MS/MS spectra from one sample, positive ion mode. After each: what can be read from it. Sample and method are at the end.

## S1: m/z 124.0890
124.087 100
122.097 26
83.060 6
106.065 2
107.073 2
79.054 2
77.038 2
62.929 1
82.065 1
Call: Fragments with one fitting formula: 79.054 C6H7+. RT = 21.7 min

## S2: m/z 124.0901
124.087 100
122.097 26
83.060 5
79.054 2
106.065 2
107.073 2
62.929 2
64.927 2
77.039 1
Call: Fragments with one fitting formula: 79.054 C6H7+. RT = 21.8 min

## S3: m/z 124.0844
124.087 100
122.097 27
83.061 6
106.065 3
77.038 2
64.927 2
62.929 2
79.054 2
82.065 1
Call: No confident match or formula. RT = 21.9 min

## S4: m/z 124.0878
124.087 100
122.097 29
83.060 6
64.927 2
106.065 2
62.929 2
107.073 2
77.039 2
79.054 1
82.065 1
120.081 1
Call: Tentative composition C6H10N3+. RT = 22.1 min

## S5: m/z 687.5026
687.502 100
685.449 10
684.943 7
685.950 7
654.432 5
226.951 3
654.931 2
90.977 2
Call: Reads as inorganic or metal-containing ion. Estimated probability 0.80. RT = 22.2 min

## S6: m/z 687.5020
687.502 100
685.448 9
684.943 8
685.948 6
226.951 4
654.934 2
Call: Reads as inorganic or metal-containing ion. Estimated probability 0.80. RT = 22.3 min

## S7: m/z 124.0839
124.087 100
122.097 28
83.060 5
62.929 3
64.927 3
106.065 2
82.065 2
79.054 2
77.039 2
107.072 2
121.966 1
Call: Unassigned. RT = 22.3 min

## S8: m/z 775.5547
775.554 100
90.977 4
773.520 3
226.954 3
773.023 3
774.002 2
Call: Tentative composition C40H80NaO12+. This ion alone may not settle the call. RT = 22.4 min

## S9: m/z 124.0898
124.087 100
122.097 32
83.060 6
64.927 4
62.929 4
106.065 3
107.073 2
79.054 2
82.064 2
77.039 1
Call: Fragments with one fitting formula: 79.054 C6H7+. RT = 22.4 min

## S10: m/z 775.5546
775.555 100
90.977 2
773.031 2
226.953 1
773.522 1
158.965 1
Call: Tentative composition C40H80NaO12+. This ion alone may not settle the call. RT = 22.4 min

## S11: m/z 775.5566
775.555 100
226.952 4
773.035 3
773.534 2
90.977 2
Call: Tentative composition C40H80NaO12+. This ion alone may not settle the call. RT = 22.4 min

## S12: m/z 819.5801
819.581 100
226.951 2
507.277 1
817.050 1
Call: Tentative composition C42H84NaO13+. This ion alone may not settle the call. RT = 22.5 min

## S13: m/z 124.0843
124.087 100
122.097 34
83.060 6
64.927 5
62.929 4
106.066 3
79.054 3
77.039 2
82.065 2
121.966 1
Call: Not annotated. RT = 22.5 min

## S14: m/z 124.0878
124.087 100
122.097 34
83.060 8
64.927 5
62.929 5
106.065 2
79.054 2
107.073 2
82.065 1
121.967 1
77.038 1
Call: Tentative composition C6H10N3+. RT = 22.9 min

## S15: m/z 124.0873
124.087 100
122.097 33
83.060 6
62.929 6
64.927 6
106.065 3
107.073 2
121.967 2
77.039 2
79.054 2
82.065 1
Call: Tentative composition C6H10N3+. RT = 22.9 min

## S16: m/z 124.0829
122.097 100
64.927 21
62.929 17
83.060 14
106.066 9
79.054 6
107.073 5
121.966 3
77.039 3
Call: No confident match or formula. RT = 22.9 min

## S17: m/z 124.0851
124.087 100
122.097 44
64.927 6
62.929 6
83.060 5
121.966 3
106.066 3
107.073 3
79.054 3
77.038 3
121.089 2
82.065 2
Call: Fragments with one fitting formula: 83.060 C4H7N2+, 77.038 C6H5+. RT = 23.2 min

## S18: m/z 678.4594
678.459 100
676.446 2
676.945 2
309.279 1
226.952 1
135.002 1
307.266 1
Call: Tentative composition C39H60N5O5+. A better scan would help confirm this. RT = 23.3 min

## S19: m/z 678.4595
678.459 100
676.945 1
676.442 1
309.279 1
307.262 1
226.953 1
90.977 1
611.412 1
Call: Tentative composition C39H60N5O5+. A better scan would help confirm this. RT = 23.3 min

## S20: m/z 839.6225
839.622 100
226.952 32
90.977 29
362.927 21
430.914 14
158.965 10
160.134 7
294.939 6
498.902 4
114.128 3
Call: Fragments with one fitting formula: 160.134 C8H18NO2+, 114.128 C7H16N+. RT = 23.5 min

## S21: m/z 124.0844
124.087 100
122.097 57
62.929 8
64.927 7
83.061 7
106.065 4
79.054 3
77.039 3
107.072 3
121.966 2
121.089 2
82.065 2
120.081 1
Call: Fragments with one fitting formula: 79.054 C6H7+. RT = 23.5 min

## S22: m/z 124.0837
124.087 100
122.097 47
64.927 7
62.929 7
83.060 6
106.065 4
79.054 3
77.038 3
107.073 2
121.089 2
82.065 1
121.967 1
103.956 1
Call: Not annotated. RT = 23.8 min

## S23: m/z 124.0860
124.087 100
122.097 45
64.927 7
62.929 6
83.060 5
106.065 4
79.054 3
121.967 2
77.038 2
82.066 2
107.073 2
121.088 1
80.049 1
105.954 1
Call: Fragments with one fitting formula: 83.060 C4H7N2+, 79.054 C6H7+. RT = 23.8 min

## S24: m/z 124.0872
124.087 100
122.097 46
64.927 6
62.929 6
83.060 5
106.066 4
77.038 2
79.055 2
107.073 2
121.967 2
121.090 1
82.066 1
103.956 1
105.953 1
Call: Tentative composition C6H10N3+. RT = 23.9 min

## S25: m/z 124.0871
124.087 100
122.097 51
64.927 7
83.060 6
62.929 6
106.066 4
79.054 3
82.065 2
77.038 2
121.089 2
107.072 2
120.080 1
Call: Tentative composition C6H10N3+. RT = 23.9 min

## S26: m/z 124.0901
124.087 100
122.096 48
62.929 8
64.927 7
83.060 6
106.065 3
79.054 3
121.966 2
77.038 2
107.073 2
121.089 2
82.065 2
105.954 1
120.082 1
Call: Fragments with one fitting formula: 79.054 C6H7+. RT = 24.0 min

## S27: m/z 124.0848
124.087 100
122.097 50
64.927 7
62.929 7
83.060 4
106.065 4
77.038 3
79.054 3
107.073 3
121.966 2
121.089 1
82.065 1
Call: Fragments with one fitting formula: 83.060 C4H7N2+, 79.054 C6H7+, 77.038 C6H5+. RT = 24.0 min

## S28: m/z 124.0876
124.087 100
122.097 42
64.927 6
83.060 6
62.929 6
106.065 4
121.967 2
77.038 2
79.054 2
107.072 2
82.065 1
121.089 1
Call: Tentative composition C6H10N3+. RT = 24.1 min

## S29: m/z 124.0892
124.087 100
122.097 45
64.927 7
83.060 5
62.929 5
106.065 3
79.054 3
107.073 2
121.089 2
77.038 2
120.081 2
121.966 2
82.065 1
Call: Fragments with one fitting formula: 79.054 C6H7+. RT = 24.1 min

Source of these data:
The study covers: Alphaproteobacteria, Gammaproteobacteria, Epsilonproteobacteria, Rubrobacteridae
Acquired on: maXis
Extract: acetone extract of biomass
Material: bacterial cells
Method: C18 reversed phase, positive ESI, maXis QToF
Project: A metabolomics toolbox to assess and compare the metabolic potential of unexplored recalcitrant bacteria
